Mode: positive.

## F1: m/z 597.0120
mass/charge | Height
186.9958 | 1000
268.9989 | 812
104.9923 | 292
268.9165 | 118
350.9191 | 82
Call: Likely salt cluster ion: C14H21O14Na8+. It comes off at 157 s.

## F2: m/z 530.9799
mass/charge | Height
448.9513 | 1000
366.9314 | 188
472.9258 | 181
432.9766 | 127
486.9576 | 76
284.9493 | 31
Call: Reads as inorganic or metal-containing ion. It comes off at 160 s.

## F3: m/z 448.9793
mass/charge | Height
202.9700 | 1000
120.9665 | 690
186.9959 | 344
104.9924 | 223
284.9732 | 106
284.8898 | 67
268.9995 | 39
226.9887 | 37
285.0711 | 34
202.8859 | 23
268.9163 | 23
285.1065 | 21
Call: Reads as inorganic or metal-containing ion. It comes off at 160 s.

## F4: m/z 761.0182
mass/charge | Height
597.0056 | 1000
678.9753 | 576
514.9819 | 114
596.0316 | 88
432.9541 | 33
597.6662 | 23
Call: Likely salt cluster ion: C18H27O18Na10+. A better scan would help confirm this. It comes off at 161 s.

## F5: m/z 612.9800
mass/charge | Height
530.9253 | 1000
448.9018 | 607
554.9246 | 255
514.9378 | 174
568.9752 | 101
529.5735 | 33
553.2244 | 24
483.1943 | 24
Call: Reads as inorganic or metal-containing ion. It comes off at 163 s.

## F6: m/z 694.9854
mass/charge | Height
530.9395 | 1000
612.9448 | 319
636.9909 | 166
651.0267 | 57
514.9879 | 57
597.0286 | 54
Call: Reads as inorganic or metal-containing ion. A better scan would help confirm this. It comes off at 164 s.

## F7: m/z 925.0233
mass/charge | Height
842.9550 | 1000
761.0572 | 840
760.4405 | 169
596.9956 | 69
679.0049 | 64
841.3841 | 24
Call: Likely salt cluster ion: C22H33O22Na12+. A better scan would help confirm this. It comes off at 164 s.

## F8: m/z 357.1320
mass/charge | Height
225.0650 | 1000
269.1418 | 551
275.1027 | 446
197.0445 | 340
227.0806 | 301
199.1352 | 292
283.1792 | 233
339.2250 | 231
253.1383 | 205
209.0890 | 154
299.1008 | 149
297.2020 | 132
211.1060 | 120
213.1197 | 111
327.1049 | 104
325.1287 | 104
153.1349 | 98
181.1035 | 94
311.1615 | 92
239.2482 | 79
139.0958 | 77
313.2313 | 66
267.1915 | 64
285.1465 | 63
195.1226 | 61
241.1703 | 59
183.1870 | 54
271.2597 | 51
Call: Ion formula C12H25N2O8S+; adduct and structure open. A better scan would help confirm this. It comes off at 170 s.

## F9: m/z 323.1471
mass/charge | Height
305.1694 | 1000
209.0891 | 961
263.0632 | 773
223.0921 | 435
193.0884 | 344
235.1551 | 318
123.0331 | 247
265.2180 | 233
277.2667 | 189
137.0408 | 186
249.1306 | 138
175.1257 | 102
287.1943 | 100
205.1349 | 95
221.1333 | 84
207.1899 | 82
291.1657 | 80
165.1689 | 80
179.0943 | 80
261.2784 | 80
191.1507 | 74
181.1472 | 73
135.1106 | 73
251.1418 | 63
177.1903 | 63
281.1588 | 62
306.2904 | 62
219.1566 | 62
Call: Tentative composition C15H24NaO6+. A better scan would help confirm this. It comes off at 172 s.

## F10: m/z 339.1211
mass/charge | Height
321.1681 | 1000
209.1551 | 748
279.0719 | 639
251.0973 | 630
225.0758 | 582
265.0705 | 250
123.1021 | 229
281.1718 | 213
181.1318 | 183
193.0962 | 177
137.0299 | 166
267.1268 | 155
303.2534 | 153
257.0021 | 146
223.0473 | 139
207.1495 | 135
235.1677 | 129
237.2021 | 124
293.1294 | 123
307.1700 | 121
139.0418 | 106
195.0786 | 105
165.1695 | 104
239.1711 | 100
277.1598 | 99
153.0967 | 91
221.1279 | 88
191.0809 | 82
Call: Tentative composition C15H24KO6+. Another ion of the same compound would help confirm this. It comes off at 173 s.

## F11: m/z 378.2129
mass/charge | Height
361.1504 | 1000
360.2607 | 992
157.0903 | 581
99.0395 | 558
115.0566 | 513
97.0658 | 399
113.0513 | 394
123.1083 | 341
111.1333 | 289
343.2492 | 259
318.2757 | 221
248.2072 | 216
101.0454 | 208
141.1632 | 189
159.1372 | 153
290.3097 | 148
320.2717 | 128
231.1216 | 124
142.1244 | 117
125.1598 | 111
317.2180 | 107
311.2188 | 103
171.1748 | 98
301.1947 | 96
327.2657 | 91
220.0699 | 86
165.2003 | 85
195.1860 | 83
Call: Low-mass fragments fit 171.1748 C11H23O+, 141.1632 C10H21+, 97.0658 C6H9O+. It comes off at 176 s.

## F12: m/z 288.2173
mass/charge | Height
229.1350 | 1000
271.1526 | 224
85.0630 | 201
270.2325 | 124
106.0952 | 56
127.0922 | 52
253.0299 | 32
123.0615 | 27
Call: Tentative composition C15H30NO4+. A better scan would help confirm this. It comes off at 176 s.

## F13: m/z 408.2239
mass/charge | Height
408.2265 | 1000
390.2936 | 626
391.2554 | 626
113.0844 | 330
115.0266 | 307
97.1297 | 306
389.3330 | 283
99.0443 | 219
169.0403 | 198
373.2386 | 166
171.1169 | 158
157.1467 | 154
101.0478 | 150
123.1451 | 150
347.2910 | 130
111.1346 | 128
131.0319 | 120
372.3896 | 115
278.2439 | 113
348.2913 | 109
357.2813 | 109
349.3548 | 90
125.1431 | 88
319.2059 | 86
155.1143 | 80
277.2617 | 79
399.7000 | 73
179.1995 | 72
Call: Low-mass fragments fit 171.1169 C13H15+. It comes off at 182 s.

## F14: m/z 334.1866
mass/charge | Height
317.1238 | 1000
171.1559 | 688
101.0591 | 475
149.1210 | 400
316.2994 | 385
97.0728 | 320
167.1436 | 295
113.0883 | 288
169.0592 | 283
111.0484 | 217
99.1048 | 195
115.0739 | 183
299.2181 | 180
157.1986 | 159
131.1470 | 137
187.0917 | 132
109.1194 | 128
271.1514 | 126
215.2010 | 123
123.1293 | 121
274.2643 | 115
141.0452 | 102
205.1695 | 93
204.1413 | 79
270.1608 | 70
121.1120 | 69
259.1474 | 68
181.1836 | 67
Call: Ion formula C15H28NO7+; adduct and structure open. A better scan would help confirm this. It comes off at 185 s.

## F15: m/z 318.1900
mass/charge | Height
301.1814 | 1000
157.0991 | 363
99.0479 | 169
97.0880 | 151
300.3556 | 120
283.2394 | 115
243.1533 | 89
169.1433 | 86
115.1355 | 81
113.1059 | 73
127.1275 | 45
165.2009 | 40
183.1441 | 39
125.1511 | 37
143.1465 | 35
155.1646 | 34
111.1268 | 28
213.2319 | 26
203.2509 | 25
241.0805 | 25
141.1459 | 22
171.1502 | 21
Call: Ion formula C15H28NO6+; adduct and structure open. A better scan would help confirm this. Some main peaks are unassigned, so the spectrum may be mixed. It comes off at 187 s.

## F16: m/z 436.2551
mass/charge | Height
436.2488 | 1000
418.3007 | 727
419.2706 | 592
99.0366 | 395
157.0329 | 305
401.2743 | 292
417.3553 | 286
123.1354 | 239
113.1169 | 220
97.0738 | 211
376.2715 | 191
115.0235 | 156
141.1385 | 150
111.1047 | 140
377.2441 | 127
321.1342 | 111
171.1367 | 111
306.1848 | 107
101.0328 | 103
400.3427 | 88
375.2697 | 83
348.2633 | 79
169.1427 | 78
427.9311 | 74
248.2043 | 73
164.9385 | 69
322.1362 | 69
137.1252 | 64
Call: Tentative composition C20H38NO9+. A better scan would help confirm this. It comes off at 201 s.

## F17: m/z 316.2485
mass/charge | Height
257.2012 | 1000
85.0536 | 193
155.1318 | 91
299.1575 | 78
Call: Tentative composition C17H34NO4+. A better scan would help confirm this. It comes off at 209 s.

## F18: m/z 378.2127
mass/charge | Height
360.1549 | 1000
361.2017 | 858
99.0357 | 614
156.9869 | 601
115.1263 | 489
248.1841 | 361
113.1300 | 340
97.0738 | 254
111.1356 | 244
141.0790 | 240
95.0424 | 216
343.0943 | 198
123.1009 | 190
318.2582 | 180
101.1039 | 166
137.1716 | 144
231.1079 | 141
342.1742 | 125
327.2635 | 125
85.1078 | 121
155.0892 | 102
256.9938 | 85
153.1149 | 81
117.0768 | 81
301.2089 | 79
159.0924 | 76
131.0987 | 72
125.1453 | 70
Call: Tentative composition C17H32NO8+. A better scan would help confirm this. Some main peaks are unassigned, so the spectrum may be mixed. It comes off at 209 s.

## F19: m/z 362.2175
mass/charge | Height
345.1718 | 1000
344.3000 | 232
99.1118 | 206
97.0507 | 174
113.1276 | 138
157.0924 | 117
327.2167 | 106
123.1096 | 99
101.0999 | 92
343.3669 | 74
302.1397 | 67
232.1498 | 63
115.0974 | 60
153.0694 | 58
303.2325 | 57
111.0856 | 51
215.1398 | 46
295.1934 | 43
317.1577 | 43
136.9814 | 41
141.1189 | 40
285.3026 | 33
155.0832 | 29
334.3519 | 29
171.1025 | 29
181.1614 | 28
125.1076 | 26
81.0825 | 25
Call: Ion formula C17H32NO7+; adduct and structure open. A better scan would help confirm this. Some main peaks are unassigned, so the spectrum may be mixed. It comes off at 210 s.

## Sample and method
Organism: Homo sapiens
Instrument: LTQ Velos ETD
Run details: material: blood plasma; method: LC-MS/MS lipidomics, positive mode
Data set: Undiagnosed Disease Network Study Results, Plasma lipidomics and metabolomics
